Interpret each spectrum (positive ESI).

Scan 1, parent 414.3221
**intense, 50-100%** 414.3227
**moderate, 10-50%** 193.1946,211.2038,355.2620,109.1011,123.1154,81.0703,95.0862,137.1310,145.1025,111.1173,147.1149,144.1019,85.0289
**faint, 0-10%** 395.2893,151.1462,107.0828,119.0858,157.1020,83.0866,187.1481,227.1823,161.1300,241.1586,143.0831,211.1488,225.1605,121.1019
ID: Ion formula probably C23H44NO5+. A better scan would help confirm this. Observed at 6.0 min.

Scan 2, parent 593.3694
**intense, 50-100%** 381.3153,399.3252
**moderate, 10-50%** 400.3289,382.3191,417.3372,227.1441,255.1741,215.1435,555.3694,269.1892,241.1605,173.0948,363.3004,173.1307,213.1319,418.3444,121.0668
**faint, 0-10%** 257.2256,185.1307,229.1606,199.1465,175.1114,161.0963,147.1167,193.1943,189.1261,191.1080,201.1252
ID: Ion C33H53O9+, likely [M+H]+ of C33H52O9; structure open. A better scan would help confirm this. Confidence 0.91. Observed at 6.1 min.
Annotated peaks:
- 147.1167 C11H15+
- 161.0963 C11H13O+
- 175.1114 C12H15O+
- 193.1943 C14H25+
- 215.1435 C15H19O+
- 255.1741 C18H23O+
- 257.2256 C19H29+
- 269.1892 C19H25O+
- 381.3153 C27H41O+
- 399.3252 C27H43O2+
- 417.3372 C27H45O3+
- 418.3444 C27H46O3+•

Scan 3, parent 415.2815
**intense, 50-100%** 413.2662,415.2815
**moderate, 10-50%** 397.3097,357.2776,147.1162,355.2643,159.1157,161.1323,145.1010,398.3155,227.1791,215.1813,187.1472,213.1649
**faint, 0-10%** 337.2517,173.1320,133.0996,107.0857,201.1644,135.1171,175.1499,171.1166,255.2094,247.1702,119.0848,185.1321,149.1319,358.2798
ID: The ion is C24H40NaO4+. Observed at 6.2 min.

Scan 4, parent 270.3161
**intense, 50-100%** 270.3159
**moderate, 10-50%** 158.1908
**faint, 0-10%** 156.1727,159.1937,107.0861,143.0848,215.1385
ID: Likely Dimethyldioctylammonium, CCCCCCCC[N+](C)(C)CCCCCCCC (C18H40N, [M]+). Likely class: Organonitrogen compounds. Confidence 0.83. Observed at 6.2 min.
Annotated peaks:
- 158.1908 C10H24N+
- 270.3159 C18H40N+ (precursor)
Structure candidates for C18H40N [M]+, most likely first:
- Dimethyldioctylammonium, CCCCCCCC[N+](C)(C)CCCCCCCC 83%
- not listed 17%

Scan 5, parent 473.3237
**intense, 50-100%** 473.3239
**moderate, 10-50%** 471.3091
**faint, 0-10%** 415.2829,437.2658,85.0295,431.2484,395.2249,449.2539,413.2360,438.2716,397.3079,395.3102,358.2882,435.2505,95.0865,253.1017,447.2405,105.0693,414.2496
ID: Ion C27H46NaO5+, likely [M+Na]+ of C27H46O5; structure open. Observed at 6.2 min.

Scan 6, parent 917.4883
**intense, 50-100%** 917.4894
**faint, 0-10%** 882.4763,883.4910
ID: Ion formula probably C47H74NaO16+. A better scan would help confirm this. Confidence 0.74. Observed at 6.3 min.

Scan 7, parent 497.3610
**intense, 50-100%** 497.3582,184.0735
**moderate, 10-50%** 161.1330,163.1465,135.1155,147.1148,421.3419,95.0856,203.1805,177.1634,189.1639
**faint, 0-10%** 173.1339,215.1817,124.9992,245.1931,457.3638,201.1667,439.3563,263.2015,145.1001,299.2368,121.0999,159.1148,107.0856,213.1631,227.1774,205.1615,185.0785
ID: Small ions: 161.1330 C12H17+, 107.0856 C8H11+, 95.0856 C7H11+. Formula: undetermined. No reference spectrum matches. Observed at 6.5 min.

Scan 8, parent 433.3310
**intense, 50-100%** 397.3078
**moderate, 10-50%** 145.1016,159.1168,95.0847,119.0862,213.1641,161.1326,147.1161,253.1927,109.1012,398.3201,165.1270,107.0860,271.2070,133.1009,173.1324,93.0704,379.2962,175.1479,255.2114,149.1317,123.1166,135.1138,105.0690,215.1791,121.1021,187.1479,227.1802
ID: The ion is C27H45O4+. Likely class: Steroids and steroid derivatives. Confidence 1.00. Observed at 6.7 min.
Annotated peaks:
- 93.0704 C7H9+
- 95.0847 C7H11+
- 105.0690 C8H9+
- 107.0860 C8H11+
- 109.1012 C8H13+
- 119.0862 C9H11+
- 123.1166 C9H15+
- 133.1009 C10H13+
- 145.1016 C11H13+
- 147.1161 C11H15+
- 149.1317 C11H17+
- 159.1168 C12H15+
- 161.1326 C12H17+
- 165.1270 C11H17O+
- 173.1324 C13H17+
- 175.1479 C13H19+
- 187.1479 C14H19+
- 213.1641 C16H21+
- 215.1791 C16H23+
- 255.2114 C19H27+
Structure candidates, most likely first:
- 3beta,4beta-dihydroxycholest-5-en-26-oate, CC(CCCC(C)C1CCC2C3CC=C4C(O)C(O)CCC4(C)C3CCC12C)C(=O)O as [M+H]+ 5%
- trihydroxycholestanoic acid, CC(CCCC(C)C1CCC2C3C(O)CC4CC(O)CCC4(C)C3CC(O)C12C)C(=O)O as [M+H-H2O]+ 4%
- CC(CCCC(C)C1CC(O)C2C3C(O)CC4CC(O)CCC4(C)C3CCC12C)C(=O)O as [M+H-H2O]+ 3%
- CC(CCCC(C)C1C(O)CC2C3C(O)CC4CC(O)CCC4(C)C3CCC21C)C(=O)O as [M+H-H2O]+ 3%
- not listed 85%

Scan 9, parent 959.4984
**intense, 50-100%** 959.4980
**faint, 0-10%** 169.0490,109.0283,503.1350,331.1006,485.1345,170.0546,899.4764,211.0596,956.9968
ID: Ion C49H76NaO17+, likely [M+Na]+ of C49H76O17; structure open. Another ion of the same compound would help confirm this. Confidence 0.86. Observed at 6.7 min.
Annotated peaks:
- 109.0283 C6H5O2+
- 169.0490 C8H9O4+
- 211.0596 C10H11O5+
- 899.4764 C47H72NaO15+
- 959.4980 C49H76NaO17+ (precursor)

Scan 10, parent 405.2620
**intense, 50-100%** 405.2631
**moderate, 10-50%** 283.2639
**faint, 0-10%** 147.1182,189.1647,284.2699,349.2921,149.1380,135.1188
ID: Ion formula probably C22H38NaO5+. A better scan would help confirm this. Observed at 6.9 min.

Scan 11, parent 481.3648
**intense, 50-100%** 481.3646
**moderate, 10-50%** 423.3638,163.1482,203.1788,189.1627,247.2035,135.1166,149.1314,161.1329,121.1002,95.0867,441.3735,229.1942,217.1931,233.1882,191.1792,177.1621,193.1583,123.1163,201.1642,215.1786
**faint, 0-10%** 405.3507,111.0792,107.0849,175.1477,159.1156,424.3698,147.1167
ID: Ion C30H50NaO3+, likely [M+Na]+ of C30H50O3; structure open. Confidence 0.85. Observed at 7.4 min.
Annotated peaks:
- 107.0849 C8H11+
- 121.1002 C9H13+
- 123.1163 C9H15+
- 135.1166 C10H15+
- 147.1167 C11H15+
- 149.1314 C11H17+
- 161.1329 C12H17+
- 163.1482 C12H19+
- 175.1477 C13H19+
- 189.1627 C14H21+
- 191.1792 C14H23+
- 193.1583 C13H21O+
- 201.1642 C15H21+
- 203.1788 C15H23+
- 215.1786 C16H23+
- 229.1942 C17H25+
- 233.1882 C14H26NaO+
- 247.2035 C15H28NaO+
- 405.3507 C30H45+
- 441.3735 C30H49O2+
- 481.3646 C30H50NaO3+ (precursor)

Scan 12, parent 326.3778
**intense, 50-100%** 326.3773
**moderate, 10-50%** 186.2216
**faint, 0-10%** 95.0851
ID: [M]+ of C22H48N; a weak lead is Didecyl-dimethylammonium, CCCCCCCCCC[N+](C)(C)CCCCCCCCCC or something close to it. A better scan would help confirm this. Confidence 0.63. Observed at 7.5 min.
Annotated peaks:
- 186.2216 C12H28N+
- 326.3773 C22H48N+ (precursor)
Structure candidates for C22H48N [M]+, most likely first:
- Didecyl-dimethylammonium, CCCCCCCCCC[N+](C)(C)CCCCCCCCCC 63%
- not listed 37%

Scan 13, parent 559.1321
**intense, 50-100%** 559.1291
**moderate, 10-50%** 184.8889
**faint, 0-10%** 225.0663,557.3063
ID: Ion formula probably C25H27N4O7S2+. A better scan would help confirm this. Observed at 8.5 min.

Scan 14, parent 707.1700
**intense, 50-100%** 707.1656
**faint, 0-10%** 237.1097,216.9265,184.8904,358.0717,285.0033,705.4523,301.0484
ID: Likely siloxane background ion. A better scan would help confirm this. Confidence 0.93. Observed at 9.6 min.

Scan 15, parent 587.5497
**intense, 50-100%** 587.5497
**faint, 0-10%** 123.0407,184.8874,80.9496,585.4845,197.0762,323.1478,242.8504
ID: Likely inorganic or metal-containing ion. A better scan would help confirm this. Confidence 0.77. Observed at 9.9 min.

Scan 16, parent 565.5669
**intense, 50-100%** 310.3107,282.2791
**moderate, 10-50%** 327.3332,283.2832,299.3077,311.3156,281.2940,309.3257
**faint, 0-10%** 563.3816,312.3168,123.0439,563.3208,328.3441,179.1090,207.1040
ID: Ion formula probably C36H73N2O2+. The call may need more than this one scan. Confidence 0.83. Observed at 9.9 min.
Annotated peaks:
- 123.0439 C7H7O2+
- 281.2940 C18H37N2+
- 282.2791 C18H36NO+
- 309.3257 C20H41N2+
- 310.3107 C20H40NO+
Structure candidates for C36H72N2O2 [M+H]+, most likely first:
- N-[2-(hexadecanoylamino)ethyl]octadecanamide, CCCCCCCCCCCCCCCCCC(=O)NCCNC(=O)CCCCCCCCCCCCCCC 11%
- CCCCCCCCCCCCCCCC(=O)NCCN(CC)C(=O)CCCCCCCCCCCCCCC (in silico) 5%
- not listed 84%

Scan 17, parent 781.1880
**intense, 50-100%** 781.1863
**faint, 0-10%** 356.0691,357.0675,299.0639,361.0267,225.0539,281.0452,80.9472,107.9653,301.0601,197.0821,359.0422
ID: Likely siloxane background ion. A better scan would help confirm this. Confidence 0.93. Observed at 10.1 min.

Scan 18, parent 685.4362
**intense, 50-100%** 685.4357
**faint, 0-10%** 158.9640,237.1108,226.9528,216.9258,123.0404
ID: Ion formula probably C42H63NaO4P+. A better scan would help confirm this. Observed at 11.3 min.

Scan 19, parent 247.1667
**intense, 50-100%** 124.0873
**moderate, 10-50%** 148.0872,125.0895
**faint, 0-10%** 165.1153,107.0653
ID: Ion formula probably C12H19N6+. Confidence 0.74. Observed at 11.5 min.
Annotated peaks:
- 124.0873 C6H10N3+
- 148.0872 C8H10N3+

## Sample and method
Source: Acinonyx jubatus
Mass spectrometer: maXis
Material: feces
Treatment: original diet (Special Beef)
Method: C18 positive ESI maXis
Health: unhealthy
Dataset: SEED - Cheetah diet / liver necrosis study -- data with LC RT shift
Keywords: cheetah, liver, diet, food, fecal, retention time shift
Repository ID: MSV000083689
